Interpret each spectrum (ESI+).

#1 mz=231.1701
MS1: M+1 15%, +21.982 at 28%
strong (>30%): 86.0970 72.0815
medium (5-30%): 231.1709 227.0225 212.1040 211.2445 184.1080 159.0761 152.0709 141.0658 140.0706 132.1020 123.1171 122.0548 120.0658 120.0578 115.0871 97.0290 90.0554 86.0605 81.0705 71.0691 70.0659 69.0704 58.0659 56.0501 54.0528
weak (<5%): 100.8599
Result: C11H23N2O3+; most likely C11H22N2O3 as [M+H]+. No structure assigned. Likely class: Carboxylic acids and derivatives. Estimated probability 0.84. Eluted at 3.4 min. Collision energy 35.

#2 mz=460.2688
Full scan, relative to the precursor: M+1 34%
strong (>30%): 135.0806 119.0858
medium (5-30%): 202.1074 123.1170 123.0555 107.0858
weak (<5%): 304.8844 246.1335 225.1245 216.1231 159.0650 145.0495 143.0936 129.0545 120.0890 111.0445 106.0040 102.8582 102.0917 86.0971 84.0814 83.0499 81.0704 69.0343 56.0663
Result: Small ions: 135.0806 C9H11O+, 123.1170 C9H15+, 119.0858 C9H11+, 107.0858 C8H11+. Tentative formulas, best first: C26H38NO6+, score 0.85. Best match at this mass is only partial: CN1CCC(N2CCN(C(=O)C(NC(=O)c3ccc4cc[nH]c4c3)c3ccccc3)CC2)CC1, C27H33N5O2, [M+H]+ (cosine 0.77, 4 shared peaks). Eluted at 3.4 min. Collision energy 35.

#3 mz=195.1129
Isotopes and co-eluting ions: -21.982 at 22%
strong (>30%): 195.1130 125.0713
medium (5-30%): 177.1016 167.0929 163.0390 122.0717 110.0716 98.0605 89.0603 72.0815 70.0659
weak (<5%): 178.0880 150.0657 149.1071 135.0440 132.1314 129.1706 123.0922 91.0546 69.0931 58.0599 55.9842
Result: Mass differences fit NH3 to 178.0880, CH2O2 to 149.1071. Main product ions: 125.0713 C6H9N2O+, 70.0659 C4H8N+. Ion formula probably C10H15N2O2+. Estimated probability 0.85. Eluted at 3.4 min. Collision energy 35.

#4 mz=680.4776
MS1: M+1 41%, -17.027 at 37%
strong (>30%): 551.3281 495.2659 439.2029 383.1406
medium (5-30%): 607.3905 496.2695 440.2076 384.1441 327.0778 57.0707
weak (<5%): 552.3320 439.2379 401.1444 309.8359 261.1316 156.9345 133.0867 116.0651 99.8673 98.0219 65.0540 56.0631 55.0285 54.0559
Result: Likely Tris(2,4-di-tert-butylphenyl)phosphate, CC(C)(C)c1ccc(OP(=O)(Oc2ccc(C(C)(C)C)cc2C(C)(C)C)Oc2ccc(C(C)(C)C)cc2C(C)(C)C)c(C(C)(C)C)c1 (C42H63O4P, [M+NH4]+). Likely class: Organic phosphoric acids and derivatives. Estimated probability 0.83. Eluted at 3.5 min. Collision energy 35.
Candidates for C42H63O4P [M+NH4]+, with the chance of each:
Tris(2,4-di-tert-butylphenyl)phosphate, CC(C)(C)c1ccc(OP(=O)(Oc2ccc(C(C)(C)C)cc2C(C)(C)C)Oc2ccc(C(C)(C)C)cc2C(C)(C)C)c(C(C)(C)C)c1, p=0.83
other, p=0.17

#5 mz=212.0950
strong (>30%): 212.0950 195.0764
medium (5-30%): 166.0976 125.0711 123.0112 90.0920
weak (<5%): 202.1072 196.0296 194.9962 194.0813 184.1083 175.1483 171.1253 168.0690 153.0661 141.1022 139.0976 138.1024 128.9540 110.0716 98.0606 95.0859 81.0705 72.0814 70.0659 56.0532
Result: Ion formula probably C7H18NO4S+. The spectrum may be mixed. Eluted at 3.5 min. Collision energy 35.

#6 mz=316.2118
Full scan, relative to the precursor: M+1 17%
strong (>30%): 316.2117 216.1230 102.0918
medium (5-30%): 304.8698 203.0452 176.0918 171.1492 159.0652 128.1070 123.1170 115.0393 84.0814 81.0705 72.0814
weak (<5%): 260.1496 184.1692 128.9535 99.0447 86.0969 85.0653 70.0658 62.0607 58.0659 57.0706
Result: [M+H]+ of C16H29NO5; best candidate, uncertain: COC(=O)CCC(=O)OCCN1C(C)(C)CC(O)CC1(C)C. Likely class: Fatty Acyls. Estimated probability 0.61. Eluted at 3.4 min. Collision energy 35.
Candidates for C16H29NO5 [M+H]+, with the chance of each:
COC(=O)CCC(=O)OCCN1C(C)(C)CC(O)CC1(C)C, p=0.61
C=C(CC(=O)OC)OOCCN1C(C)(C)CC(O)CC1(C)C, p=0.07
COC(=O)CCC(=O)OCCN1C(C)(C)CCC(O)C1(C)C, p=0.05
other, p=0.27

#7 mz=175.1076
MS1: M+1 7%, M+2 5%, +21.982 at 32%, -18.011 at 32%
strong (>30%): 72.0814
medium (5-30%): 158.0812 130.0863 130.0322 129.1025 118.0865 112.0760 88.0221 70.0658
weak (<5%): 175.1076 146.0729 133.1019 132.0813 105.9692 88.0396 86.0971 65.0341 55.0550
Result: Mass differences fit CH3NO to 130.0863. Tentatively Gly-Val, CC(C)C(NC(=O)CN)C(=O)O or a related isomer (C7H14N2O3, [M+H]+). Likely class: Carboxylic acids and derivatives. Estimated probability 0.55. Eluted at 3.5 min. Collision energy 35.
Candidates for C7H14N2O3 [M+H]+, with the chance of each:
Gly-Val, CC(C)C(NC(=O)CN)C(=O)O, p=0.55
Glycylnorvaline, CCCC(NC(=O)CN)C(=O)O, p=0.04
other, p=0.41

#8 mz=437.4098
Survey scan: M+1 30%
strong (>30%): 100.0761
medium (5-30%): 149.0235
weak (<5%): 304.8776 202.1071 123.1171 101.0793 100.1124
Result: Small ions: 100.0761 C5H10NO+. Tentative formulas, best first: C27H53N2O2+, score 0.77. The first would be C27H52N2O2 as [M+H]+. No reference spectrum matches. Eluted at 3.5 min. Collision energy 35.

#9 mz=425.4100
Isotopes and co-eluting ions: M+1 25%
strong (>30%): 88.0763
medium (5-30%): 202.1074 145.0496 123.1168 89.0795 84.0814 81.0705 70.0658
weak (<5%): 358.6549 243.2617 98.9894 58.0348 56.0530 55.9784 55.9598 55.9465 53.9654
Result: Small ions: 123.1168 C9H15+, 88.0763 C4H10NO+, 84.0814 C5H10N+, 81.0705 C6H9+, 70.0658 C4H8N+. Tentative formulas, best first: C26H53N2O2+, score 0.79. The first would be C26H52N2O2 as [M+H]+. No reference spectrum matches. Eluted at 3.4 min. Collision energy 35.

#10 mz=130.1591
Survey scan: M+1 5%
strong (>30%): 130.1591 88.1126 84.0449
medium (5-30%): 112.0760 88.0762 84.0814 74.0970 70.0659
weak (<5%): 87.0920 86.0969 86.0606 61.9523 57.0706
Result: Mass differences fit C3H6 to 88.1126, C4H8 to 74.0970. The ion is C8H20N+. Eluted at 3.4 min. Collision energy 35.

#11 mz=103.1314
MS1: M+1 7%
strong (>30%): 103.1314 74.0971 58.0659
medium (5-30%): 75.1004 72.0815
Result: [M+H]+ of C6H15N; best candidate, uncertain: Triethylamine, CCN(CC)CC. Likely class: Organonitrogen compounds. The selected precursor is its M+1 isotope peak. Estimated probability 0.68. Eluted at 3.5 min. Collision energy 35.

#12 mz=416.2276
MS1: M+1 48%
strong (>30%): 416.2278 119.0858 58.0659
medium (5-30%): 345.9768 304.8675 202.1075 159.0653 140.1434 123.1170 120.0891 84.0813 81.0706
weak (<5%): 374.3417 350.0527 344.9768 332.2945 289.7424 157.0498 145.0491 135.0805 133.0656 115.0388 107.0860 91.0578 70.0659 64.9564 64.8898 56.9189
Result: Ion formula probably C20H34NO8+. The call may need more than this one scan. Estimated probability 0.74. Eluted at 3.4 min. Collision energy 35.

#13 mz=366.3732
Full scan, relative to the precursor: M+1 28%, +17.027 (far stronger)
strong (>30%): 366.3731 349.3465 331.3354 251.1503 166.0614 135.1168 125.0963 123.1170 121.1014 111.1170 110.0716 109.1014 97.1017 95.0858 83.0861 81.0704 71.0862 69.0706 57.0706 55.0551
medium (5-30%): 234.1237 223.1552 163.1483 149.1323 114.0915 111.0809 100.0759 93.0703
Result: C24H48NO+; most likely C24H47NO as [M+H]+. No structure assigned. Likely class: Fatty Acyls. Estimated probability 0.91. Eluted at 3.4 min. Collision energy 35.

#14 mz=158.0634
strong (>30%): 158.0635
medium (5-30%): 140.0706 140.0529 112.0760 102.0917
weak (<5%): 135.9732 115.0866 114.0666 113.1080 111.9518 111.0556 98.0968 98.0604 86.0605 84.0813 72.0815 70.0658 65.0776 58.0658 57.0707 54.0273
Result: Mass differences fit H2O to 140.0529. Fragment formulas: 140.0529 C7H10NS+, 112.0760 C6H10NO+, 98.0604 C5H8NO+, 70.0658 C4H8N+. C7H12NOS+; most likely C7H11NOS as [M+H]+. No structure assigned. Estimated probability 0.73. The spectrum may be mixed. Eluted at 3.4 min. Collision energy 35.

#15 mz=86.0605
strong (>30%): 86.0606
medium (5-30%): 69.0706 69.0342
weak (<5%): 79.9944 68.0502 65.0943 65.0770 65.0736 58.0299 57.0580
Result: Mass differences fit NH3 to 69.0342. Small ions: 69.0342 C4H5O+. No confident formula. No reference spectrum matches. The spectrum may be mixed. Eluted at 3.5 min. Collision energy 35.

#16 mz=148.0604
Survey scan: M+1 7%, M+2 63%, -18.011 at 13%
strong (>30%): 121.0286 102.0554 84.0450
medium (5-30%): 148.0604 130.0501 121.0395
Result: Mass differences fit H2O to 130.0501, CH2O2 to 102.0554, CH2O2 + H2O to 84.0450. C5H10NO4+; most likely C5H9NO4 as [M+H]+. No structure assigned. Likely class: Carboxylic acids and derivatives. Estimated probability 0.85. Eluted at 3.5 min. Collision energy 35.
Candidates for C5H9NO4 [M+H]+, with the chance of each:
glutamic acid, NC(CCC(=O)O)C(=O)O, p=0.48
4-Hydroxyglutamate semialdehyde, NC(CC(O)C=O)C(=O)O, p=0.09
2,5-dihydroxypyrrolidine-2-carboxylic acid, O=C(O)C1(O)CCC(O)N1, p=0.05
other, p=0.38

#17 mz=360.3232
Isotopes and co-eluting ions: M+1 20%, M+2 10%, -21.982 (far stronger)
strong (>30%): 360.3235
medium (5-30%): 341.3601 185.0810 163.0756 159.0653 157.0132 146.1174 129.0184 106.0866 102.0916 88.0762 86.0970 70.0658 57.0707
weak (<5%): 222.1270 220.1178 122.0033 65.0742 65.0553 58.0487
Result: Ion formula probably C22H43NNaO+. This ion alone may not settle the call. Eluted at 3.5 min. Collision energy 35.

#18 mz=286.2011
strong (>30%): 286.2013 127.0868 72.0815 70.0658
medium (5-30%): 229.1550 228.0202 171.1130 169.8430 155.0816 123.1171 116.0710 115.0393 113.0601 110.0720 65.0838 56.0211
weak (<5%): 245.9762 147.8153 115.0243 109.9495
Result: Ion formula probably C15H28NO4+. Estimated probability 0.64. The spectrum may be mixed. Eluted at 3.5 min. Collision energy 35.

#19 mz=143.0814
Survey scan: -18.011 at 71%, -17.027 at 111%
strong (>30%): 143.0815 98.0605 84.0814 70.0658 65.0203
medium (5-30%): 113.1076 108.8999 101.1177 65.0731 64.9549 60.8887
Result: Mass differences fit CH3NO to 98.0605. Peaks explained: 98.0605 C5H8NO+, 84.0814 C5H10N+, 70.0658 C4H8N+. [M+H]+ of C6H10N2O2; best candidate, uncertain: piracetam, NC(=O)CN1CCCC1=O. Eluted at 3.4 min. Collision energy 35.

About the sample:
Species: Bacteroides thetaiotaomicron
Mass spectrometer: Thermo Q-Exactive HF
Method: HILIC-HRMS
Time: 24 h
Material: microbial cells
Strain: ATCC 29148
Treatment: 13C-labelled inulin tracer
Sample metadata: sample source: Bacteroides thetaiotaomicron cells
Dataset: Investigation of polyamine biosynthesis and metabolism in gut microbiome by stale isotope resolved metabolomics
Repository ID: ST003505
